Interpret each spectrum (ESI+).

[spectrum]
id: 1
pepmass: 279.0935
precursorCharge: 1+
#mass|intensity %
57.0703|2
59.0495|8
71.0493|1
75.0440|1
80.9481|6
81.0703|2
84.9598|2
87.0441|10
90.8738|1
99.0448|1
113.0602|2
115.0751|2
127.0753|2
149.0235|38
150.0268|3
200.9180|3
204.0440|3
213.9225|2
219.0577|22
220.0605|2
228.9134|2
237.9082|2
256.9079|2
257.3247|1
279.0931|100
Composition C18H16OP+; not identified further. This scan alone may not settle the call. Retention 0.2 min.

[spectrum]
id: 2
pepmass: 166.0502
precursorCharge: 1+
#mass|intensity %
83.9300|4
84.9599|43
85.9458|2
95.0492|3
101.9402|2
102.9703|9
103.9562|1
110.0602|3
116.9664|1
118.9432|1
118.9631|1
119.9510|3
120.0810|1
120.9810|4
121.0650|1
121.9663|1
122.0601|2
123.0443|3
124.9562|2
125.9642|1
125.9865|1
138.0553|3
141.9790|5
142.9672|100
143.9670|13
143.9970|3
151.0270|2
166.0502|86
Best ion formula, uncertain: C8H8NO3+. Some main peaks are unassigned, so the spectrum may be mixed. Retention 0.0 min.

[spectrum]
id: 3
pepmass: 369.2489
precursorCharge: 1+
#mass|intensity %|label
55.0548|3|
57.0341|4|C3H5O+
59.0497|14|C3H7O+
69.0339|5|C4H5O+
71.0496|18|C4H7O+
73.9704|2|
81.0702|11|C6H9+
83.0494|100|C5H7O+
84.0528|3|
85.0649|4|C5H9O+
87.0443|21|C4H7O2+
90.9772|3|
101.0600|13|C5H9O2+
115.0759|3|
119.1325|3|
124.0870|4|
127.0754|30|C7H11O2+
128.0796|4|
129.0913|12|C7H13O2+
141.0910|26|C8H13O2+
159.1018|5|C8H15O3+
247.0104|3|
304.7426|4|
327.8452|3|
Best ion formula, uncertain: C17H37O8+. (p = 0.58). Retention 0.2 min.
Candidates for C17H36O8 [M+H]+, with the chance of each: OCCCOCC(COCCCO)(COCCCO)COCCCO 14% | pentaerythritol propoxylate (5/4 PO/OH), CC(O)COCC(COCC(C)O)(COCC(C)O)COCC(C)O 14% | not listed 72%

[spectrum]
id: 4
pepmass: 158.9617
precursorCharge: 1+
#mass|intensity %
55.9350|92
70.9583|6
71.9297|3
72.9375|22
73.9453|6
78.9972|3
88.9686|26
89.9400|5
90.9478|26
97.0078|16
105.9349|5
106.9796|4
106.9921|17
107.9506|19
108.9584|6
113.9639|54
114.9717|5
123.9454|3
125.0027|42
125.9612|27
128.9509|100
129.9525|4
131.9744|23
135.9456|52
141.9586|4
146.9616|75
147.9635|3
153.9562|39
Likely inorganic or metal-containing ion. (p = 0.80). Retention 0.1 min.

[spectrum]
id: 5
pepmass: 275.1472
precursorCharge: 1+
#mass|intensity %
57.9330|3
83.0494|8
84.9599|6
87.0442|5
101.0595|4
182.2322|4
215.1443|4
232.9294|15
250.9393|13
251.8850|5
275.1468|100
Composition C11H24NaO6+; not identified further. Another ion of the same compound would help confirm this. Retention 0.1 min.

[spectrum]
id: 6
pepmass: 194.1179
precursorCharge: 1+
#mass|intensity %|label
57.0341|1|
58.0656|16|C3H8N+
59.0497|13|C3H7O+
71.0496|2|C4H7O+
83.0494|2|
87.0442|1|
89.0599|6|
99.0442|1|
101.0598|1|
107.0495|2|C7H7O+ (loss of C4H9NO)
107.0859|1|
107.9603|3|
109.9590|3|
110.0716|2|
117.0913|1|
119.0703|1|
133.0860|1|
135.0443|47|C8H7O2+ (loss of C3H9N)
136.0477|4|
138.0664|30|
141.9703|1|
149.0602|1|
153.9490|1|
165.0886|1|
170.9738|3|
177.0551|1|
177.0912|1|
194.1178|100|C11H16NO2+ (precursor)
Likely formula C11H15NO2 ([M+H]+, ion C11H16NO2+). (p = 0.88). Retention 0.2 min.

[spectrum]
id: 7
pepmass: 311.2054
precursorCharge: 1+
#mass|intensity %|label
54.0116|3|
57.0341|6|C3H5O+
59.0496|22|C3H7O+
71.0496|30|C4H7O+
71.0859|3|
81.0701|5|C6H9+
83.0494|100|C5H7O+
84.0529|4|
85.0649|4|C5H9O+
87.0443|25|C4H7O2+
99.0440|6|C5H7O2+
101.0597|17|C5H9O2+
101.8577|4|
111.0895|4|
115.0755|4|
127.0753|8|C7H11O2+
129.0912|5|C7H13O2+
141.0911|29|C8H13O2+
159.1014|7|C8H15O3+
167.0352|4|
178.9060|4|
181.1694|4|
197.2186|4|
217.8783|4|
Best ion formula, uncertain: C14H31O7+. (p = 0.64). Retention 0.0 min.
Candidates for C14H30O7 [M+H]+, with the chance of each: CC(O)COCC(CO)(COCC(C)O)COCC(C)O 15% | not listed 85%

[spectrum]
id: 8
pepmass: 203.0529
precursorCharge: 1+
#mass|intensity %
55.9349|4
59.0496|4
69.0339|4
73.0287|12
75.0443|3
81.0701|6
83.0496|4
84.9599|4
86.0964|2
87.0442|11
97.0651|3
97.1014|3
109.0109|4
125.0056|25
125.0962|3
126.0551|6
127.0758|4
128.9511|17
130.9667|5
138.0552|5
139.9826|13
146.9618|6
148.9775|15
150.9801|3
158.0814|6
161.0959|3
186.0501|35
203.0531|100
Tentatively Diphenylsulfoxide, [O-][S+](c1ccccc1)c1ccccc1 (C12H10OS, [M+H]+). Retention 0.1 min.

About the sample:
Mass spectrometer: Q Exactive
Method: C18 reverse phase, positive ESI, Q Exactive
Run type: blank
